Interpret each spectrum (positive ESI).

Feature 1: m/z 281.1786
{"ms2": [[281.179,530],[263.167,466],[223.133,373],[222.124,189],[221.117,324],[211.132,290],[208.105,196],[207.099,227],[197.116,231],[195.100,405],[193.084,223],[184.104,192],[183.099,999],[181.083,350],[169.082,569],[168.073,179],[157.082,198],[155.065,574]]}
Losses from the precursor: H2O to 263.167. Formula: undetermined. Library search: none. Retention 245 s.

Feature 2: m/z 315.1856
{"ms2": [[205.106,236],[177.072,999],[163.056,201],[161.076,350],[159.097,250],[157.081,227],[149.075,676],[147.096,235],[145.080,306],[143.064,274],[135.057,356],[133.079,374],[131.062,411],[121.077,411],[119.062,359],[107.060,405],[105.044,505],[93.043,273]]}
By mass alone: 107.060 C6H7N2+, 105.044 C6H5N2+. Formula: undetermined. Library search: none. Retention 222 s.

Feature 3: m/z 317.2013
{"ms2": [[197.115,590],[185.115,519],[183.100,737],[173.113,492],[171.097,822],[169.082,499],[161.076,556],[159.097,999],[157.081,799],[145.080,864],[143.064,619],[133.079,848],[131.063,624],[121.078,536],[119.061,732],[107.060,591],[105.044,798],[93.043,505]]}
By mass alone: 107.060 C6H7N2+. Formula: undetermined. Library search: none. Retention 238 s.

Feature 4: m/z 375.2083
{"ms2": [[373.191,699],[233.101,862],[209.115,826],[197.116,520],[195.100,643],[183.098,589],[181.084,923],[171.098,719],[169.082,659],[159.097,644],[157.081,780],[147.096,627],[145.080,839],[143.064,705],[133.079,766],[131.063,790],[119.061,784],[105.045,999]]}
By mass alone: 119.061 C7H7N2+, 105.045 C6H5N2+. Formula: undetermined. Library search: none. Retention 224 s.

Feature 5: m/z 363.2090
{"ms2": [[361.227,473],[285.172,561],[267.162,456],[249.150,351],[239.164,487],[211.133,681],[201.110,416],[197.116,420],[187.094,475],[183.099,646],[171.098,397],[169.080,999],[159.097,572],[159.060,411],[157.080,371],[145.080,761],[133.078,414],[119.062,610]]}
Formula: undetermined. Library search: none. Retention 214 s.

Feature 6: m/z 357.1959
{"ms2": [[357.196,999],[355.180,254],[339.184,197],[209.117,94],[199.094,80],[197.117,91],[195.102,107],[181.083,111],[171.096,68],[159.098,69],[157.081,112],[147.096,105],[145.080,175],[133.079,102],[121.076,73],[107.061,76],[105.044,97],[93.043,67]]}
Losses from the precursor: H2O to 339.184. By mass alone: 121.076 C7H9N2+, 105.044 C6H5N2+. Formula: undetermined. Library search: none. Retention 215 s.

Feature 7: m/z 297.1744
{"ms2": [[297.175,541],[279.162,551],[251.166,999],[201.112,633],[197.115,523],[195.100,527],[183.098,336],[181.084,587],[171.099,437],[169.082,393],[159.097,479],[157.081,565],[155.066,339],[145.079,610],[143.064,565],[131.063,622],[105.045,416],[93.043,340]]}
By mass alone: 105.045 C6H5N2+. Formula: undetermined. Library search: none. Retention 229 s.

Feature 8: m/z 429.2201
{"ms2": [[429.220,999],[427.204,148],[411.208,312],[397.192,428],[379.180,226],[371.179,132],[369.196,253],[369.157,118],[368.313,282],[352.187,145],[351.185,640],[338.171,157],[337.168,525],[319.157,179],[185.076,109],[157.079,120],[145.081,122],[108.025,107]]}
Losses from the precursor: H2O to 411.208, CH4O to 397.192. Formula: undetermined. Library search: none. Retention 219 s.

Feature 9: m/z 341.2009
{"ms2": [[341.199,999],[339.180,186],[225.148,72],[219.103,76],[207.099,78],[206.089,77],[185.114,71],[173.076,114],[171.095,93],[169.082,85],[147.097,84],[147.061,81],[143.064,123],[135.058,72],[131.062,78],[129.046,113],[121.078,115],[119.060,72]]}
By mass alone: 119.060 C7H7N2+. Formula: undetermined. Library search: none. Retention 240 s.

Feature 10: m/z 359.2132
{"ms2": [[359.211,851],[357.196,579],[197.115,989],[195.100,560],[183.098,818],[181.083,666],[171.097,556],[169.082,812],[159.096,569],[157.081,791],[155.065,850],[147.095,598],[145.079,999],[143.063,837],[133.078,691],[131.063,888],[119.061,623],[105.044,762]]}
By mass alone: 119.061 C7H7N2+, 105.044 C6H5N2+. Formula: undetermined. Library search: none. Retention 239 s.

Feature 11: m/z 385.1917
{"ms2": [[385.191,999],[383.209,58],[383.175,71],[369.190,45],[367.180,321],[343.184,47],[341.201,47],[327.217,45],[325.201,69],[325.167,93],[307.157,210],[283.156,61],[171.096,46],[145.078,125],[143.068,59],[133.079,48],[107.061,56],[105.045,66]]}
Tentative composition C25H25N2O2+. Retention 216 s.

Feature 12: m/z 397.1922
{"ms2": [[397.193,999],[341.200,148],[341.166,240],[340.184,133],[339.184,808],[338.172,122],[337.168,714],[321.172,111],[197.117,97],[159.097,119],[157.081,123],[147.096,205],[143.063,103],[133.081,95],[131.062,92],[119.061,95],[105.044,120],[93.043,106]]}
By mass alone: 119.061 C7H7N2+, 105.044 C6H5N2+. Formula: undetermined. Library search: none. Retention 258 s.

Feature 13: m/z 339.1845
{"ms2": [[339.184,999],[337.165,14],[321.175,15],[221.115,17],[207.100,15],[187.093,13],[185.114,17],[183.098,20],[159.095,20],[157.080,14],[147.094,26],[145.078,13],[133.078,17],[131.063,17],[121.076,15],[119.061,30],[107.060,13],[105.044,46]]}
By mass alone: 121.076 C7H9N2+, 107.060 C6H7N2+, 105.044 C6H5N2+. Formula: undetermined. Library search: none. Retention 247 s.

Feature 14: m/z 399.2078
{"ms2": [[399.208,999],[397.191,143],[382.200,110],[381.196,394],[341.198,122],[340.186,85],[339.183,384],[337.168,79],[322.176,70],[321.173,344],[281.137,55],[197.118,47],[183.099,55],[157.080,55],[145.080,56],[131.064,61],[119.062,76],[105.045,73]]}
Losses from the precursor: H2O to 381.196. By mass alone: 105.045 C6H5N2+. Formula: undetermined. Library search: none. Retention 238 s.

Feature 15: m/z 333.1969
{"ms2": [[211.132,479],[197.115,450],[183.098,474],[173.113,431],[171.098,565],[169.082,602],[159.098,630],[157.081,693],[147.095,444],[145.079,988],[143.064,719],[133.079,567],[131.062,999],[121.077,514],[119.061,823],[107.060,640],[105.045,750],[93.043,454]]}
By mass alone: 107.060 C6H7N2+, 105.045 C6H5N2+. Formula: undetermined. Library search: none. Retention 256 s.

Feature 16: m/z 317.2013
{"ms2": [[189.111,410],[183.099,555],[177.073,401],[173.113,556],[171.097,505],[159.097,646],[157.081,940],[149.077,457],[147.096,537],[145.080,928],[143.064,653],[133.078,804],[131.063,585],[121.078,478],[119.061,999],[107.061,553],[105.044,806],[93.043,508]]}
By mass alone: 105.044 C6H5N2+. Formula: undetermined. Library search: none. Retention 217 s.

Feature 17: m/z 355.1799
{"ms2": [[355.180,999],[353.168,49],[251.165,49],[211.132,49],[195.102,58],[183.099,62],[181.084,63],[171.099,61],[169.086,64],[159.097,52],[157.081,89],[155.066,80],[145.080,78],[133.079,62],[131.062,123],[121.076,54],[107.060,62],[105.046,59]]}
By mass alone: 121.076 C7H9N2+. Formula: undetermined. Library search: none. Retention 226 s.

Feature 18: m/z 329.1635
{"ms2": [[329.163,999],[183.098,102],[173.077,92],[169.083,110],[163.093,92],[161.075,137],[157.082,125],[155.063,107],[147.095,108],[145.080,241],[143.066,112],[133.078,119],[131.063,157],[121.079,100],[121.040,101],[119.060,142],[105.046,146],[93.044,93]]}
By mass alone: 119.060 C7H7N2+. Formula: undetermined. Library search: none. Retention 217 s.

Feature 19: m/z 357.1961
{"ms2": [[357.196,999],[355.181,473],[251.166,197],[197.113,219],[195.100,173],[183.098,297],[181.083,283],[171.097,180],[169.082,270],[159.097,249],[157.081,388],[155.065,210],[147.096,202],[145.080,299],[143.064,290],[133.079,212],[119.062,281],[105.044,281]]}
Formula: undetermined. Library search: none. Retention 254 s.

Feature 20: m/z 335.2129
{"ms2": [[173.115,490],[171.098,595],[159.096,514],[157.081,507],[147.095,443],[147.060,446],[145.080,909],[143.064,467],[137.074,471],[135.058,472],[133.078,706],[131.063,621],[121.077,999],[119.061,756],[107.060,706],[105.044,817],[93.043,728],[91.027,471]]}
By mass alone: 107.060 C6H7N2+, 105.044 C6H5N2+. Formula: undetermined. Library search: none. Retention 255 s.

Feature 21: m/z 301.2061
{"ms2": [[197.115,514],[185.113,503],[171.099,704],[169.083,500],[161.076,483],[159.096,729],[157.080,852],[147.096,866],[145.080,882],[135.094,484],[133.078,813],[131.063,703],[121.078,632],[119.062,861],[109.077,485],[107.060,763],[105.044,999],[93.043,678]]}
By mass alone: 109.077 C6H9N2+. Formula: undetermined. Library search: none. Retention 224 s.

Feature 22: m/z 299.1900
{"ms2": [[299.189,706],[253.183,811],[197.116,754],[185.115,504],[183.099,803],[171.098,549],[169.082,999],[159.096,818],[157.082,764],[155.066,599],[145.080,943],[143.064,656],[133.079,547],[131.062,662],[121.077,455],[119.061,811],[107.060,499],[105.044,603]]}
By mass alone: 107.060 C6H7N2+. Formula: undetermined. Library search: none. Retention 246 s.

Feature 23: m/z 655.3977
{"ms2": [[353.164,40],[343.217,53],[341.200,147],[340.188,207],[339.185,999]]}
Tentative composition C40H56NaO6+. Much of the strong signal is not assigned to this ion. Retention 250 s.

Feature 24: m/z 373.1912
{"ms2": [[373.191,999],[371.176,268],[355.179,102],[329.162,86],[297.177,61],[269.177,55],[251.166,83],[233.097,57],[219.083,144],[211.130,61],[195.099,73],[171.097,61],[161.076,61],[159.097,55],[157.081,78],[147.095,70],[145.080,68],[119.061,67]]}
Losses from the precursor: H2O to 355.179. By mass alone: 119.061 C7H7N2+. Formula: undetermined. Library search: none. Retention 212 s.

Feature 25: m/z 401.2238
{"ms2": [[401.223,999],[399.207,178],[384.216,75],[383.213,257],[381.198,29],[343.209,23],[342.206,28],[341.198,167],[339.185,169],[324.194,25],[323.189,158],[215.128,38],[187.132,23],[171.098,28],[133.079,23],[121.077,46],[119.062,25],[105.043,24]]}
Losses from the precursor: H2O to 383.213. Formula: undetermined. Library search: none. Retention 257 s.

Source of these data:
Species: Sarcophyton glaucum
MS platform: maXis
Study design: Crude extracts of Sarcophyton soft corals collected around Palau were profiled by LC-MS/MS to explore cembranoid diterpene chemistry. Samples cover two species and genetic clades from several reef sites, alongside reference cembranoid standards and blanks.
Sample metadata: strain: S. glaucum clade F; latitude and longitude as deposited: 7.18 N, 134.36 E; setting: Wonder Channel; extract: dichloromethane-methanol (1:1); method: C18 reverse phase, ESI positive, maXis; material: soft coral crude extract
Title: Sarcophyton coral samples from Palau
